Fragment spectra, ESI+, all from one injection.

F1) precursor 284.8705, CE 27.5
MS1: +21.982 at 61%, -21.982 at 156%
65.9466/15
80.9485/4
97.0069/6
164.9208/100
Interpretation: Likely inorganic or metal-containing ion. It comes off at 2026 s.

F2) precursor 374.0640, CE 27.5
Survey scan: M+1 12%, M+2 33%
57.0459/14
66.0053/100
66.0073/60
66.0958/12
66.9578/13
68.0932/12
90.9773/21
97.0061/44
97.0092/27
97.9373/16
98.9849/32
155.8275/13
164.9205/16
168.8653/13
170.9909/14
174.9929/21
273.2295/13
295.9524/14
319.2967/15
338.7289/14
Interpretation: Likely inorganic or metal-containing ion. This scan alone may not settle the call. It comes off at 2020 s.

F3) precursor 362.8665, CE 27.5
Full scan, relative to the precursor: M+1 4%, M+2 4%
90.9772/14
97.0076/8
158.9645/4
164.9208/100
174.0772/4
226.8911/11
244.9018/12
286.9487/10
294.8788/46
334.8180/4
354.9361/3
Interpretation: Likely inorganic or metal-containing ion. It comes off at 2025 s.

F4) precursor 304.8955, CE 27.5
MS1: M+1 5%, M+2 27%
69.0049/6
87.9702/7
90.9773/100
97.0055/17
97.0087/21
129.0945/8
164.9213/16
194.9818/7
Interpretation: Likely inorganic or metal-containing ion. This scan alone may not settle the call. It comes off at 2027 s.

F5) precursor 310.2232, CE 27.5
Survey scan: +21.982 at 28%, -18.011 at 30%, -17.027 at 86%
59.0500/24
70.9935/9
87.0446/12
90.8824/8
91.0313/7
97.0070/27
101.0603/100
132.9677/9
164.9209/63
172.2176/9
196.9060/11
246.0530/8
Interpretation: Low-mass fragments fit 101.0603 C5H9O2+, 87.0446 C4H7O2+, 59.0500 C3H7O+. Formula: undetermined. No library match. It comes off at 2025 s.

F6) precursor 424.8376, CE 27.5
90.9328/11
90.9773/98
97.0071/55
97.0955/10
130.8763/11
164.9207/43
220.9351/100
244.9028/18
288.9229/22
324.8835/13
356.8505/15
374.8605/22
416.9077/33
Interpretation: Likely inorganic or metal-containing ion. The spectrum may be mixed. It comes off at 2026 s.

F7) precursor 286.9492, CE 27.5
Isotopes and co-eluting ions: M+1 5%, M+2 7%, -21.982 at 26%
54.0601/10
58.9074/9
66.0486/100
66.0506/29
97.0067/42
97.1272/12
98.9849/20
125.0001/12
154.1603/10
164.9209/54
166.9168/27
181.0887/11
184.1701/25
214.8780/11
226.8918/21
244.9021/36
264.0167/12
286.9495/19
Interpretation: Likely inorganic or metal-containing ion. This scan alone may not settle the call. It comes off at 2029 s.

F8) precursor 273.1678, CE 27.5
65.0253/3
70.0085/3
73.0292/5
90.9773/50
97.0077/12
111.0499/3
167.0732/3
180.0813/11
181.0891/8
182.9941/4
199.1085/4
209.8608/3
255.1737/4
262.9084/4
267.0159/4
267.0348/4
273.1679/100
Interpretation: Ion formula C12H26NaO5+; adduct and structure open. This ion alone may not settle the call. The spectrum may be mixed. It comes off at 2029 s.

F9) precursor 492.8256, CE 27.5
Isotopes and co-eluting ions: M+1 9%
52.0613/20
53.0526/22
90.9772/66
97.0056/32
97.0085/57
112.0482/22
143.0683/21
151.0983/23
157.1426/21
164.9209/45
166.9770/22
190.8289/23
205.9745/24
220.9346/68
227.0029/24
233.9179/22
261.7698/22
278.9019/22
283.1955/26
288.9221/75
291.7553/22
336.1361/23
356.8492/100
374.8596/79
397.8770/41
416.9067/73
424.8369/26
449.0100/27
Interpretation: Likely inorganic or metal-containing ion. It comes off at 2030 s.

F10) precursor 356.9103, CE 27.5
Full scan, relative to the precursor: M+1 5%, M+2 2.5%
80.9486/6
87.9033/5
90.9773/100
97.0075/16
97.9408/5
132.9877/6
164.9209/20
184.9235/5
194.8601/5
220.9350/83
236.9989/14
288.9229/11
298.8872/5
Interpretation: Likely inorganic or metal-containing ion. It comes off at 2021 s.

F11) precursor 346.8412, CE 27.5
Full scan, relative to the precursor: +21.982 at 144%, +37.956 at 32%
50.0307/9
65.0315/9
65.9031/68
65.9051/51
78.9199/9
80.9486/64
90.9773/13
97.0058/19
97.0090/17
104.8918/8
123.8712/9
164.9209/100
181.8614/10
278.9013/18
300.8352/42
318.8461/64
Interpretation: Likely inorganic or metal-containing ion. It comes off at 2026 s.

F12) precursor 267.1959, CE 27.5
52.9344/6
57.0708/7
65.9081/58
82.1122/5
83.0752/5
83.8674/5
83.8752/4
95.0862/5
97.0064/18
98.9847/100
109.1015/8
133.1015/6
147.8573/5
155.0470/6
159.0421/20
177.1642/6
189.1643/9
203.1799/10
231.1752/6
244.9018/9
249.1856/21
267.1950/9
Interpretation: Tentative composition C16H27O3+. This scan alone may not settle the call. Some main peaks are unassigned, so the spectrum may be mixed. The spectrum may be mixed. It comes off at 2024 s.

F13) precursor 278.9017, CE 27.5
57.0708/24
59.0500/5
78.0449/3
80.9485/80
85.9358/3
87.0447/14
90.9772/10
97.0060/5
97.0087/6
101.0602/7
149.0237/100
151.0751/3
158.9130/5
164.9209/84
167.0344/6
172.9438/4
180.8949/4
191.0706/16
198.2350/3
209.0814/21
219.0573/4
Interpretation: Low-mass fragments fit 57.0708 C4H9+. Formula: undetermined. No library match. The spectrum may be mixed. It comes off at 2022 s.

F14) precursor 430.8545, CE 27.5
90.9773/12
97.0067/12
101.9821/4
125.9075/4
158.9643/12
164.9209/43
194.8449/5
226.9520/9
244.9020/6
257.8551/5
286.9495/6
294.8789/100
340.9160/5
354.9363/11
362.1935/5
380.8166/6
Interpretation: Likely inorganic or metal-containing ion. The spectrum may be mixed. It comes off at 2029 s.

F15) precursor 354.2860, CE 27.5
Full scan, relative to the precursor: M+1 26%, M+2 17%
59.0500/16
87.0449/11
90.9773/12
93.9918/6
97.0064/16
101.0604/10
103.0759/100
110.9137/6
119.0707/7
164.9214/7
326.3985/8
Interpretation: Main product ions: 103.0759 C5H11O2+, 101.0604 C5H9O2+, 87.0449 C4H7O2+, 59.0500 C3H7O+. [M+NH4]+ of C17H36O6; best candidate, uncertain: CCCCOCCOCCOCOCCOCCOCCCC. It comes off at 2021 s.
Chance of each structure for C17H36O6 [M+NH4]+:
- CCCCOCCOCCOCOCCOCCOCCCC 0.57
- something else 0.43

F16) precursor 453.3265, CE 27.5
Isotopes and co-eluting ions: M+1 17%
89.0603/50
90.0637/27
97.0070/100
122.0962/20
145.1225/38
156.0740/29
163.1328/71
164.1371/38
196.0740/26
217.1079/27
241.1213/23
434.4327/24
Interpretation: Ion formula C22H46NO8+; adduct and structure open. The selected precursor is its M+1 isotope peak. It comes off at 2024 s.

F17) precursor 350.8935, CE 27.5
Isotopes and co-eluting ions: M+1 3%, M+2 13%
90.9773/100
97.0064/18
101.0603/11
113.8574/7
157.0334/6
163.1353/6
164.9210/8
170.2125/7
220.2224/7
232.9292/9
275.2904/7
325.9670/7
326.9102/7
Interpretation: Likely inorganic or metal-containing ion. It comes off at 2021 s.

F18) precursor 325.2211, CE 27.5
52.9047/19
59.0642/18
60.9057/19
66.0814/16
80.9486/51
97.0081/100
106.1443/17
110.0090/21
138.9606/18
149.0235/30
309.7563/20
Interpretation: Tentative composition C18H30NO4+. The selected precursor is its M+1 isotope peak. It comes off at 2030 s.

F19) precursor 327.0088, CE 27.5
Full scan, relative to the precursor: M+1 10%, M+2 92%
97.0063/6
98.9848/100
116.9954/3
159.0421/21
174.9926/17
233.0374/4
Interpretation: Tentative composition C9H19Cl3O4P+. It comes off at 2031 s.

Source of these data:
Organism or sample type: Homo sapiens
MS platform: Thermo Q Exactive Orbitrap
Study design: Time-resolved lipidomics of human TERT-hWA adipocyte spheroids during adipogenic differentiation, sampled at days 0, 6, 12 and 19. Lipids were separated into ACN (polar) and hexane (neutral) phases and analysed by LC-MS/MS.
Material: Adipocyte spheroids
Strain: TERT-hWA
Method: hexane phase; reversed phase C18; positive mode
Extract: hexane phase
Time: day 12
Treatment: adipogenic differentiation cocktail
Title: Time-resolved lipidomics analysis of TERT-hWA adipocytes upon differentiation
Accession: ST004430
